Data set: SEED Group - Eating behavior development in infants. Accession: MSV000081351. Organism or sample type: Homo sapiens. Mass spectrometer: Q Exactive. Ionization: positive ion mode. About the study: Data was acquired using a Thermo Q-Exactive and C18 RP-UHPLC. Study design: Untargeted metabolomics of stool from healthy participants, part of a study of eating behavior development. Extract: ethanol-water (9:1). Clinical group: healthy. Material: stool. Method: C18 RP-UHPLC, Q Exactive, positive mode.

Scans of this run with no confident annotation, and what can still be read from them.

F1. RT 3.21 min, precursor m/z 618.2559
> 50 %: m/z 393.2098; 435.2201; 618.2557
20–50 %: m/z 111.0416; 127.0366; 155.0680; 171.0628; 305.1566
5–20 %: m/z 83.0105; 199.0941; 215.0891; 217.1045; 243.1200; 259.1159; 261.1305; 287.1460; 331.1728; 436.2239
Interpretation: Tentative composition C32H36N5O8+. Another ion of the same compound would help confirm this.

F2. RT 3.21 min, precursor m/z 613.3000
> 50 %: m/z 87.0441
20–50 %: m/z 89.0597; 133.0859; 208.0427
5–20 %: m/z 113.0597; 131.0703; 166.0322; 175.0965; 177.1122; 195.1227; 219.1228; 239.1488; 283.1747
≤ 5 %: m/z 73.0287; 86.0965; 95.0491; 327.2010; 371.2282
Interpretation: Tentative composition C34H45O10+. (p = 0.53).
Annotated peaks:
327.2010 C14H31O8+
283.1747 C12H27O7+
239.1488 C10H23O6+
219.1228 C10H19O5+
195.1227 C8H19O5+
175.0965 C8H15O4+
131.0703 C6H11O3+
113.0597 C6H9O2+
87.0441 C4H7O2+

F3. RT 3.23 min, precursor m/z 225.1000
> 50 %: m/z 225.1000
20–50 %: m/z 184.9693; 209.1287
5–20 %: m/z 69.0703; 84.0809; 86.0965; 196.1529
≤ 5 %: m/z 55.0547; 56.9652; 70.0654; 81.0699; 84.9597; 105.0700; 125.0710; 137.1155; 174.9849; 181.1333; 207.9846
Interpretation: Tentative composition C9H18KN2O2+. Another ion of the same compound would help confirm this.

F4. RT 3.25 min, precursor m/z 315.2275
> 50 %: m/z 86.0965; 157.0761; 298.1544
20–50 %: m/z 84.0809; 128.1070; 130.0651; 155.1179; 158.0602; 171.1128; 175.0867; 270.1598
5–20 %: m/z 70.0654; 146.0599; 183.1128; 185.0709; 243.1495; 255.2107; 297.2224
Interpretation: Ion C16H31N2O4+, likely [M+H]+ of C16H30N2O4; structure open. A better scan would help confirm this. (p = 0.92).
Possible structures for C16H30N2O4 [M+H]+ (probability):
CC(=O)NCCCCCNC(=O)CCCCCCCC(=O)O (in silico) (0.20)
none of these (0.80)
Annotated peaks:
183.1128 C9H15N2O2+
171.1128 C8H15N2O2+
158.0602 C10H8NO+
157.0761 C10H9N2+
155.1179 C8H15N2O+
146.0599 C9H8NO+
130.0651 C9H8N+
128.1070 C7H14NO+
86.0965 C5H12N+
84.0809 C5H10N+
70.0654 C4H8N+

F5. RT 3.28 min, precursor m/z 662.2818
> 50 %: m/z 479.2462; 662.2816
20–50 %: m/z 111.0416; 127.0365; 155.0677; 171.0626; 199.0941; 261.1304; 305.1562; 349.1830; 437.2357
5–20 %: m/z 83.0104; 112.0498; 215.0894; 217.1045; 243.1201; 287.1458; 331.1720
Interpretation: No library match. No formula scored well. Fragments with one fitting formula: 112.0498 C4H6N3O+.

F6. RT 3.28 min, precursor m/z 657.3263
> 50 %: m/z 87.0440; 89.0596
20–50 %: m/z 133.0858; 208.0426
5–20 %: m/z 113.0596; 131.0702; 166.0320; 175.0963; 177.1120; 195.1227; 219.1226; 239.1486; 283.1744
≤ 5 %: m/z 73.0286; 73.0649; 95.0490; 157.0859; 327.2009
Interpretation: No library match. No formula scored well. Fragments with one fitting formula: 131.0702 C6H11O3+, 113.0596 C6H9O2+, 89.0596 C4H9O2+, 87.0440 C4H7O2+. Commonly read as 89.0596 (polyethylene glycol unit), though other structures fit.

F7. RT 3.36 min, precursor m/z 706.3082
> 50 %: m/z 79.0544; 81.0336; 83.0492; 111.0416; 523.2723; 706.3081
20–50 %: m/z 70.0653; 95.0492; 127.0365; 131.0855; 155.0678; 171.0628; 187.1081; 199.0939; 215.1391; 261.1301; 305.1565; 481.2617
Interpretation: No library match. No formula scored well. Fragments with one fitting formula: 131.0855 C10H11+, 95.0492 C6H7O+, 83.0492 C5H7O+, 81.0336 C5H5O+, 79.0544 C6H7+, 70.0653 C4H8N+. Commonly read as 70.0653 (proline immonium), though other structures fit.

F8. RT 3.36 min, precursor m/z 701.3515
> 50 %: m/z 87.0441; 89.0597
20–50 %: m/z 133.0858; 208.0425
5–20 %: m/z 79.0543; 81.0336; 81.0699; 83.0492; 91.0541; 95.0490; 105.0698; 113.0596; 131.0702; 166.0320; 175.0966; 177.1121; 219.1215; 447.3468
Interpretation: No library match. No formula scored well. Fragments with one fitting formula: 131.0702 C6H11O3+, 113.0596 C6H9O2+, 105.0698 C8H9+, 95.0490 C6H7O+, 91.0541 C7H7+, 89.0597 C4H9O2+, 87.0441 C4H7O2+, 83.0492 C5H7O+, 81.0699 C6H9+, 81.0336 C5H5O+, 79.0543 C6H7+. Commonly read as 89.0597 (polyethylene glycol unit), though other structures fit.
